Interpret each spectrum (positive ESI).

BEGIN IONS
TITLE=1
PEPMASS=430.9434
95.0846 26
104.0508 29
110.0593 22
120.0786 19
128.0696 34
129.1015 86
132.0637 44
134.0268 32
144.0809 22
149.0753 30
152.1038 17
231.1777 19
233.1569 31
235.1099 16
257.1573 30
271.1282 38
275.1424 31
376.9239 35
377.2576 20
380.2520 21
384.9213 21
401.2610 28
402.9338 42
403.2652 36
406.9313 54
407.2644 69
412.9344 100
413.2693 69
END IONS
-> Fragments with one fitting formula: 132.0637 C5H10NO3+, 128.0696 C6H10NO2+, 110.0593 C6H8NO+, 95.0846 C7H11+. No confident formula. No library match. Retention time: 221 s.

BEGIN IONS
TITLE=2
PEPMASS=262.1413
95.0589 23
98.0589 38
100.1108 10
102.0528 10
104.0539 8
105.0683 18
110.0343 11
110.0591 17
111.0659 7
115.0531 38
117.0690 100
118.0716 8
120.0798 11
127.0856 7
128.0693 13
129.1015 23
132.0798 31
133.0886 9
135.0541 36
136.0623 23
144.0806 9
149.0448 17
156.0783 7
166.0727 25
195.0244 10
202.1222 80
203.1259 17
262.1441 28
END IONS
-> Fragments with one fitting formula: 132.0798 C9H10N+, 127.0856 C6H11N2O+, 120.0798 C8H10N+, 117.0690 C9H9+, 115.0531 C9H7+, 110.0591 C6H8NO+, 105.0683 C8H9+, 100.1108 C6H14N+, 95.0589 C5H7N2+. No confident formula. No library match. Retention time: 222 s.

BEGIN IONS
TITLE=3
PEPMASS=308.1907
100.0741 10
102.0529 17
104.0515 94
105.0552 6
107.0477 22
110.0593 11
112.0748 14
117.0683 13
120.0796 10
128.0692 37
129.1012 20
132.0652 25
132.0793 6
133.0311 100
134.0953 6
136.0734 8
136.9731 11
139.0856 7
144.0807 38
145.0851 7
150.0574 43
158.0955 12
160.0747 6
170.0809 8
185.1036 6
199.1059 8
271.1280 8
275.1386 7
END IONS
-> Fragments with one fitting formula: 132.0652 C5H10NO3+. No confident formula. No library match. Retention time: 224 s.

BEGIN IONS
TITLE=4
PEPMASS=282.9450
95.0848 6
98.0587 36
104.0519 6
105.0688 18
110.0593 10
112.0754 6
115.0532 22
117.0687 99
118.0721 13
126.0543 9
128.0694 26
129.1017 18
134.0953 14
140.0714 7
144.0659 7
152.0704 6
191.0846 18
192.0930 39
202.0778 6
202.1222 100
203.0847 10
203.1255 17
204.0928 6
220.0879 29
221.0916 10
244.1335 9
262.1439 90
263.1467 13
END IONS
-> No confident formula. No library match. Retention time: 225 s.

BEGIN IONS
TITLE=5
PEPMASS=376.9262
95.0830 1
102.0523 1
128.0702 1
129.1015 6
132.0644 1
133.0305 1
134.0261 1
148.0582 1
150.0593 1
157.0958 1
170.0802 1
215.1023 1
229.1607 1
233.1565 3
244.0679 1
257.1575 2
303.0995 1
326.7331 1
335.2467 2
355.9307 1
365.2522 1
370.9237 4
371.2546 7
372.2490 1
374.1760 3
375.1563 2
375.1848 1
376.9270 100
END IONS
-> Fragments with one fitting formula: 170.0802 C8H12NO3+, 157.0958 C7H13N2O2+, 132.0644 C5H10NO3+, 128.0702 C6H10NO2+. No confident formula. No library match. Retention time: 226 s.

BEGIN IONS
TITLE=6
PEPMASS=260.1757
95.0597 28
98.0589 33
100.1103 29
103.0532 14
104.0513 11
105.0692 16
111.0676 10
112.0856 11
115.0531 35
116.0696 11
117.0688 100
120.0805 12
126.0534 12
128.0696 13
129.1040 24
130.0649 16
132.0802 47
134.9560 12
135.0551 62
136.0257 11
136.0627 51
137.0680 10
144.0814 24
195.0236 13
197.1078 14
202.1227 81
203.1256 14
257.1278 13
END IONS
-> Fragments with one fitting formula: 132.0802 C9H10N+, 130.0649 C9H8N+, 120.0805 C8H10N+, 117.0688 C9H9+, 115.0531 C9H7+, 112.0856 C5H10N3+, 105.0692 C8H9+, 103.0532 C8H7+, 100.1103 C6H14N+, 95.0597 C5H7N2+. No confident formula. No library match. Retention time: 229 s.

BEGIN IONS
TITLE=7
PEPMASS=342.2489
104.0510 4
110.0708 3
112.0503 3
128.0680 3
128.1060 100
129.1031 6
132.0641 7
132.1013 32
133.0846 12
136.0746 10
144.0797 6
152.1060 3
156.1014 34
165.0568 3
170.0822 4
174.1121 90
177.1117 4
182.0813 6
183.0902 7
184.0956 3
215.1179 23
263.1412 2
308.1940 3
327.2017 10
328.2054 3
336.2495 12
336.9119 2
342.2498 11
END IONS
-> Fragments with one fitting formula: 136.0746 C8H10NO+, 132.1013 C6H14NO2+, 132.0641 C5H10NO3+, 128.1060 C7H14NO+. No confident formula. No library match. Retention time: 233 s.

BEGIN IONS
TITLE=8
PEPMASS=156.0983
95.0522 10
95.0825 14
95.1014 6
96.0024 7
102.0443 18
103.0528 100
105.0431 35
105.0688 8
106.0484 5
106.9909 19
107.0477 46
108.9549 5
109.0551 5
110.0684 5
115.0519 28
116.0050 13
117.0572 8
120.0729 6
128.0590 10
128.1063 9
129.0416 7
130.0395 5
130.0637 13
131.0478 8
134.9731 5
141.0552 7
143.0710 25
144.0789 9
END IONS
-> No confident formula. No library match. Retention time: 233 s.

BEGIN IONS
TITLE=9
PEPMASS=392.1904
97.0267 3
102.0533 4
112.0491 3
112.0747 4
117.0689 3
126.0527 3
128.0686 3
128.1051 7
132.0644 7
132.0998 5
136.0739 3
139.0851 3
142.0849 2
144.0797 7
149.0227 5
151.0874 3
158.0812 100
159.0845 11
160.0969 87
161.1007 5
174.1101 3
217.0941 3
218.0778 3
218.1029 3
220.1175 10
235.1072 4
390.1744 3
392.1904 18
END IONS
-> Fragments with one fitting formula: 132.0644 C5H10NO3+. No confident formula. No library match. Retention time: 234 s.

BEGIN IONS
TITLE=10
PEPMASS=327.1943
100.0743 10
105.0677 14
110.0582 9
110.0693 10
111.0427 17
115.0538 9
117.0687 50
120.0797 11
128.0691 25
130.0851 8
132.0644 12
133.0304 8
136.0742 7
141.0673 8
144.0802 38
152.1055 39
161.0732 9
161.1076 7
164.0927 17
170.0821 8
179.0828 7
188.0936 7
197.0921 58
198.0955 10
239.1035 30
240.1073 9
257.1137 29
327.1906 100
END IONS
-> Fragments with one fitting formula: 120.0797 C8H10N+, 117.0687 C9H9+, 115.0538 C9H7+. No confident formula. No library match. Retention time: 238 s.

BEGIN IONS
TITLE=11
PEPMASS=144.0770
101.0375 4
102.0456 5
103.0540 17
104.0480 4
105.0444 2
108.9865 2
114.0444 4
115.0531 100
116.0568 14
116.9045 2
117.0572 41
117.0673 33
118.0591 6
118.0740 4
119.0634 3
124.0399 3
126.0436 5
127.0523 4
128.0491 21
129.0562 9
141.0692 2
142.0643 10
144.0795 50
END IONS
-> No confident formula. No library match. Retention time: 239 s.

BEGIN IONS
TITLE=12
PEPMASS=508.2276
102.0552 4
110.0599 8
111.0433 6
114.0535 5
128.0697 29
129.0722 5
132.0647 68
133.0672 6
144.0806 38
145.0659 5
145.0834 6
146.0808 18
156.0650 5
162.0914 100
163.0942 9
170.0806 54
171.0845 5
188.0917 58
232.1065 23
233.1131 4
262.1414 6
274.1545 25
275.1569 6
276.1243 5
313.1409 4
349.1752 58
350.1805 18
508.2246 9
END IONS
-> Fragments with one fitting formula: 132.0647 C5H10NO3+, 128.0697 C6H10NO2+, 111.0433 C6H7O2+, 110.0599 C6H8NO+. No confident formula. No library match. Retention time: 243 s.

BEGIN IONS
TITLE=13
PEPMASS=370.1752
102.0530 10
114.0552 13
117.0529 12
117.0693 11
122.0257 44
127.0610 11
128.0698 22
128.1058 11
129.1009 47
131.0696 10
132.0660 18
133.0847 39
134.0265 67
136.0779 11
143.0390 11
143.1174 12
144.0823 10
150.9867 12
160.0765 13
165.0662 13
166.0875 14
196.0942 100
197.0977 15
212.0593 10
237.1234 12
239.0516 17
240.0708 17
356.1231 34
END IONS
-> Fragments with one fitting formula: 143.1174 C7H15N2O+, 131.0696 C6H11O3+, 128.0698 C6H10NO2+, 117.0693 C9H9+, 117.0529 C5H9O3+. No confident formula. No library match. Retention time: 249 s.

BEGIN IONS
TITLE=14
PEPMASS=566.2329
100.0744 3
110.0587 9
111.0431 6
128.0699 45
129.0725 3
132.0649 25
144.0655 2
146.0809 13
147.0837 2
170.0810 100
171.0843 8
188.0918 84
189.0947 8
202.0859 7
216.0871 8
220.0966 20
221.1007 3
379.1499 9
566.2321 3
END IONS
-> Fragments with one fitting formula: 132.0649 C5H10NO3+, 128.0699 C6H10NO2+, 111.0431 C6H7O2+. No confident formula. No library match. Retention time: 251 s.

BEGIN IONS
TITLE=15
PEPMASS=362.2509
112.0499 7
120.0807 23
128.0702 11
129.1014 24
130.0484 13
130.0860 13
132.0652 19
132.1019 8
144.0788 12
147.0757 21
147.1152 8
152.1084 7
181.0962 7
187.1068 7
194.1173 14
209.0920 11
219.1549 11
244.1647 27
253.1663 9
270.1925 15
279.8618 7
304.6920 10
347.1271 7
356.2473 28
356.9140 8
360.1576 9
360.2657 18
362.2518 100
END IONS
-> Fragments with one fitting formula: 147.1152 C11H15+, 132.0652 C5H10NO3+, 130.0860 C6H12NO2+, 130.0484 C5H8NO3+, 128.0702 C6H10NO2+. No confident formula. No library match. Retention time: 252 s.

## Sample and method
Organism: Photorhabdus or Xenorhabdus
Instrument: impact
Preparation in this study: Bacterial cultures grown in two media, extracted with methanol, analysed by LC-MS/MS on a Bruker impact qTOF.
Extract: methanol
Method: Bruker impact qTOF LC-MS/MS
Material: bacterial culture extract
Study: PhotoXeno Thai screen
